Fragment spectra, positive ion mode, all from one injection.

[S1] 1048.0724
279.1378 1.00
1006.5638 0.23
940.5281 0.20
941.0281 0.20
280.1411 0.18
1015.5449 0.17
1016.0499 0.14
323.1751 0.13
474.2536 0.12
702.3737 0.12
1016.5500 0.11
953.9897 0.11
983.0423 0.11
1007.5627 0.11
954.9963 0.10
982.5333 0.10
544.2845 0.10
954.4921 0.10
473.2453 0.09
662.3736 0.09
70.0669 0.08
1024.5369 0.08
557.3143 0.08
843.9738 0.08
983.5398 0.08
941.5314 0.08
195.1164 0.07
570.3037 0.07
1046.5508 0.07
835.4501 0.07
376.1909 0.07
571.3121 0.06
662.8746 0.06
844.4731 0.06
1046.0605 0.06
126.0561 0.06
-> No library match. No confident formula. Precursor loses CH4O to 1016.0499. Low-mass fragments fit 70.0669 C4H8N+. It comes off at 262 s.

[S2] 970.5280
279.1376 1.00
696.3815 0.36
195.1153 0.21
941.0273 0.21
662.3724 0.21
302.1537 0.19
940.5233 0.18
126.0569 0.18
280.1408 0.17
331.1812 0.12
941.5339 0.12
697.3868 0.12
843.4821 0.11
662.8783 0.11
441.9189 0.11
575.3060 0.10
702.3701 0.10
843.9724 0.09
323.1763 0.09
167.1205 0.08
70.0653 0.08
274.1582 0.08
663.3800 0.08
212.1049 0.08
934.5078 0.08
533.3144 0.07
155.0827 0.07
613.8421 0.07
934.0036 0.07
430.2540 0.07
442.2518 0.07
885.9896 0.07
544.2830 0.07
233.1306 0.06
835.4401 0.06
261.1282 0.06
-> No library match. No confident formula. Precursor loses CH2O to 940.5233. Low-mass fragments fit 126.0569 C6H8NO2+, 70.0653 C4H8N+. It comes off at 266 s.

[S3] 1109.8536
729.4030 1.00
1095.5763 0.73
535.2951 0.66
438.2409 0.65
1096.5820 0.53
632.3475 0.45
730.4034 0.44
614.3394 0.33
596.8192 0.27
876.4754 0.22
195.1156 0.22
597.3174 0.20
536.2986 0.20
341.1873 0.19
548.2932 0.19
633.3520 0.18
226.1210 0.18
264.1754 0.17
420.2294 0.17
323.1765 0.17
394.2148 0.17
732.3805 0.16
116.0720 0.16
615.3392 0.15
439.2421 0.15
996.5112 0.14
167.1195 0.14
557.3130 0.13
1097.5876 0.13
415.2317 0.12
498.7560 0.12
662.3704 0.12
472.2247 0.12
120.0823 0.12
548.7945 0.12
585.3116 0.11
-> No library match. No confident formula. Low-mass fragments fit 116.0720 C5H10NO2+. It comes off at 266 s.

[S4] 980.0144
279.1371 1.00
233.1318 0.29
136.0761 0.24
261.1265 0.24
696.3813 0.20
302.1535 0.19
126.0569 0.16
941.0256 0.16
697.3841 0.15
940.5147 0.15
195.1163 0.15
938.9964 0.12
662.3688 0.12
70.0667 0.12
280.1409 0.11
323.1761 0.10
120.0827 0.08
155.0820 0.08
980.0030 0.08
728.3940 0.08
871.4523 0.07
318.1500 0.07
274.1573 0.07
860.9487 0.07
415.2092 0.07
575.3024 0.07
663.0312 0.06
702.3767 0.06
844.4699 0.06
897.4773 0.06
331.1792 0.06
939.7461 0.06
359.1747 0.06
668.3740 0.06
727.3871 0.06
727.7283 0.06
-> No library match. No confident formula. Low-mass fragments fit 126.0569 C6H8NO2+, 70.0667 C4H8N+. It comes off at 267 s.

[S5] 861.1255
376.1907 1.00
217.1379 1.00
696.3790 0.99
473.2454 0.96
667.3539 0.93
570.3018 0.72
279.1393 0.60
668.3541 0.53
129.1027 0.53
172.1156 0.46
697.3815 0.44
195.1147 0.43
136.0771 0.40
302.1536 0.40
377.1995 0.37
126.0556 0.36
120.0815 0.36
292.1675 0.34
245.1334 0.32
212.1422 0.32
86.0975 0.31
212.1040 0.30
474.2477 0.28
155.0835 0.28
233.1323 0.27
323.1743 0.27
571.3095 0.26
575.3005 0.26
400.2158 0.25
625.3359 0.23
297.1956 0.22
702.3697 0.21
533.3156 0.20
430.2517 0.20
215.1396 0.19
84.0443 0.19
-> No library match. No confident formula. Low-mass fragments fit 86.0975 C5H12N+. It comes off at 270 s.

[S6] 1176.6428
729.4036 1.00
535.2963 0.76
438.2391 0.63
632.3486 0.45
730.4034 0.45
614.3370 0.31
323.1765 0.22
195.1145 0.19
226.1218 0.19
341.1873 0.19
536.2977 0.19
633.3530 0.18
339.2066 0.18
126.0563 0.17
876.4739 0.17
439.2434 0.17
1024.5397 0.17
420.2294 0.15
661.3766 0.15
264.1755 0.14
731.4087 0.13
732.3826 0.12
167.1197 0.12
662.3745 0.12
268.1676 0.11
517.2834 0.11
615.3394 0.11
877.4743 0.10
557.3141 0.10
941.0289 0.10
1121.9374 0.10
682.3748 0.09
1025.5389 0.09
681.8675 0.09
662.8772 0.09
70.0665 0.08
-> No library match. No confident formula. Low-mass fragments fit 167.1197 C9H15N2O+, 70.0665 C4H8N+. It comes off at 272 s.

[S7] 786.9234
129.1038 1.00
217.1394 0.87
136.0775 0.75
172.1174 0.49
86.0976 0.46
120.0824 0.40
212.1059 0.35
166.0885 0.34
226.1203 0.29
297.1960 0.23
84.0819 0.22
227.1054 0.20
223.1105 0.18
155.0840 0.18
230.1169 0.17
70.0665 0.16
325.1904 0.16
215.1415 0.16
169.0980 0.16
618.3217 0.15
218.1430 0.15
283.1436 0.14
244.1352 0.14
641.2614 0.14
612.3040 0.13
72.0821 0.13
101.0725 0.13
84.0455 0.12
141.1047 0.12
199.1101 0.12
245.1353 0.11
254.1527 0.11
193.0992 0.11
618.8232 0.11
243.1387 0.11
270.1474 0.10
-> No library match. No confident formula. Low-mass fragments fit 101.0725 C4H9N2O+, 86.0976 C5H12N+, 84.0819 C5H10N+, 84.0455 C4H6NO+, 72.0821 C4H10N+, 70.0665 C4H8N+. It comes off at 274 s.

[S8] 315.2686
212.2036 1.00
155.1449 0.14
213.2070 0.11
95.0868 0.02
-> Ion formula C17H35N2O3+; adduct and structure open. Some main peaks are unassigned, so the spectrum may be mixed. It comes off at 279 s.

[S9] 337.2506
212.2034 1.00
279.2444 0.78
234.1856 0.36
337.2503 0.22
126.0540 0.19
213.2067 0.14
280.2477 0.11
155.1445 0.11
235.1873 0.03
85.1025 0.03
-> Likely 2-[3-(decanoylamino)propyl-dimethylazaniumyl]acetate, CCCCCCCCCC(=O)NCCC[N+](C)(C)CC(=O)[O-] (C17H34N2O3, [M+Na]+). It comes off at 279 s.
Assigned peaks: 155.1445 C10H19O+ loss of C7H15N2NaO2 | 212.2034 C13H26NO+ loss of C4H8NNaO2 | 279.2444 C17H31N2O+ loss of H3NaO2 | 337.2503 C17H34N2NaO3+ precursor
Candidates for C17H34N2O3 [M+Na]+, with the chance of each: 2-[3-(decanoylamino)propyl-dimethylazaniumyl]acetate, CCCCCCCCCC(=O)NCCC[N+](C)(C)CC(=O)[O-] 71% | not listed 29%

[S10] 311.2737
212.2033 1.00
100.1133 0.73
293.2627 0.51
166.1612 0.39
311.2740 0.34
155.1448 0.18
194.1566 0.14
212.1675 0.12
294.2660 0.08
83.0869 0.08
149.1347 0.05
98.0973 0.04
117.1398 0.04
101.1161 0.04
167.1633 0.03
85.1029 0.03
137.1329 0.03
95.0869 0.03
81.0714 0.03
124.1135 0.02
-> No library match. No confident formula. Precursor loses H2O to 293.2627. Low-mass fragments fit 155.1448 C10H19O+, 100.1133 C6H14N+, 83.0869 C6H11+. It comes off at 281 s.

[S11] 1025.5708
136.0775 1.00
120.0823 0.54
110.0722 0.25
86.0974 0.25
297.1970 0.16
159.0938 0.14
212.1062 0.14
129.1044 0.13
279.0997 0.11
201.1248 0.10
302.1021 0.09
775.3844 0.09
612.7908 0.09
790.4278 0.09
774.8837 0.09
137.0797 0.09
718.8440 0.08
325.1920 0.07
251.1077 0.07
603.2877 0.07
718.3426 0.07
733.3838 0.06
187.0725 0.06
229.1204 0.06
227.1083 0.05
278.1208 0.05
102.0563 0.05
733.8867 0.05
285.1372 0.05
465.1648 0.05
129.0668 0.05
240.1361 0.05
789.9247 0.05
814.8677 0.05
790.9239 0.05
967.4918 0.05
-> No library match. No confident formula. Low-mass fragments fit 102.0563 C4H8NO2+, 86.0974 C5H12N+. It comes off at 287 s.

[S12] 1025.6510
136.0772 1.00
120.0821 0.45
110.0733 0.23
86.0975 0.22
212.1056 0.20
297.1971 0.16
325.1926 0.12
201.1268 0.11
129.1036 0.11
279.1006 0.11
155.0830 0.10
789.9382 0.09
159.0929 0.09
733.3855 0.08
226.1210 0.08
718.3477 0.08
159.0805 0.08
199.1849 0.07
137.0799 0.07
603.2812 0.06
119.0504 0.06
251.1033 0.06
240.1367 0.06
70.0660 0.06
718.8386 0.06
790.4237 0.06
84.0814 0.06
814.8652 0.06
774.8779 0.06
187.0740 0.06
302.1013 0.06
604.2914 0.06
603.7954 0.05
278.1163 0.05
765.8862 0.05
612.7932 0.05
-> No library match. No confident formula. Low-mass fragments fit 86.0975 C5H12N+, 84.0814 C5H10N+, 70.0660 C4H8N+. It comes off at 292 s.

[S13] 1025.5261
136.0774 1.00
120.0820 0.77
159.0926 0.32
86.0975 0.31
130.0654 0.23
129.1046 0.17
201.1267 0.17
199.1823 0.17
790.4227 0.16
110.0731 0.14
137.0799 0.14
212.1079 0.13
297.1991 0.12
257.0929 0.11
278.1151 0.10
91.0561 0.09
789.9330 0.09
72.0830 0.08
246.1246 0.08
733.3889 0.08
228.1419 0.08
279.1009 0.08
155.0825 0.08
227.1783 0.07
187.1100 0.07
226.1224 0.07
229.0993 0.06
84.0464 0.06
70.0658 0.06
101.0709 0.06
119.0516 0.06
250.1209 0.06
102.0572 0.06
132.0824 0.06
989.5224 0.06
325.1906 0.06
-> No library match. No confident formula. Low-mass fragments fit 101.0709 C4H9N2O+, 86.0975 C5H12N+, 70.0658 C4H8N+. It comes off at 304 s.

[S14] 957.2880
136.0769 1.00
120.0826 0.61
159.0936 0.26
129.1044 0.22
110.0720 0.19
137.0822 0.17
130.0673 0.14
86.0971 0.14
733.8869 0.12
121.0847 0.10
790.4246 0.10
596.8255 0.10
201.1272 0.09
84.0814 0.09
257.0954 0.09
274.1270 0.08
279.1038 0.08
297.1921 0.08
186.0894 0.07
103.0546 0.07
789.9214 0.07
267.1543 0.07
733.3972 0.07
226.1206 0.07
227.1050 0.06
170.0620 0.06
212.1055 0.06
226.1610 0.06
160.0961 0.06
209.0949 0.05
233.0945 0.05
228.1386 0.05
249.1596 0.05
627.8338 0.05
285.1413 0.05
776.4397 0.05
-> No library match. No confident formula. Low-mass fragments fit 86.0971 C5H12N+, 84.0814 C5H10N+. It comes off at 306 s.

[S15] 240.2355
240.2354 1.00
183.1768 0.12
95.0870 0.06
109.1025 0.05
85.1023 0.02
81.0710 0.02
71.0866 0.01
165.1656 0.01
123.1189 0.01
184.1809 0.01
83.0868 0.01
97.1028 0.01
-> Tentative composition C15H30NO+. A better scan would help confirm this. It comes off at 318 s.
Assigned peaks: 71.0866 C5H11+ loss of C10H19NO | 81.0710 C6H9+ loss of C9H21NO | 83.0868 C6H11+ loss of C9H19NO | 85.1023 C6H13+ loss of C9H17NO | 95.0870 C7H11+ loss of C8H19NO | 97.1028 C7H13+ loss of C8H17NO | 109.1025 C8H13+ loss of C7H17NO | 165.1656 C12H21+ loss of C3H9NO

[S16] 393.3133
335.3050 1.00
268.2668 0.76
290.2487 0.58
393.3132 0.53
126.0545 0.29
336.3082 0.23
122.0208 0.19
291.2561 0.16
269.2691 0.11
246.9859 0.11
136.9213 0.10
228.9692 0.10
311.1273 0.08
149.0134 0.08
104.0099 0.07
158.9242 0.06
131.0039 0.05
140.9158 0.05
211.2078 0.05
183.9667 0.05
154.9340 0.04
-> [M+Na]+ of C21H42N2O3; a weak lead is Myristamidopropyl betaine, CCCCCCCCCCCCCC(=O)NCCC[N+](C)(C)CC(=O)[O-] or something close to it. It comes off at 357 s.
Assigned peaks: 122.0208 C4H5NNaO2+ | 211.2078 C14H27O+ loss of C7H15N2NaO2 | 393.3132 C21H42N2NaO3+ precursor
Candidates for C21H42N2O3 [M+Na]+, with the chance of each: Myristamidopropyl betaine, CCCCCCCCCCCCCC(=O)NCCC[N+](C)(C)CC(=O)[O-] 70% | not listed 30%

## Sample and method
Source: Homo sapiens
Mass spectrometer: maXis
Run details: treatment: after tooth brushing; extract: methanol; time: time point 8; material: saliva
Study: SEED - Saliva Metabolomics
Tags: SEED, Saliva
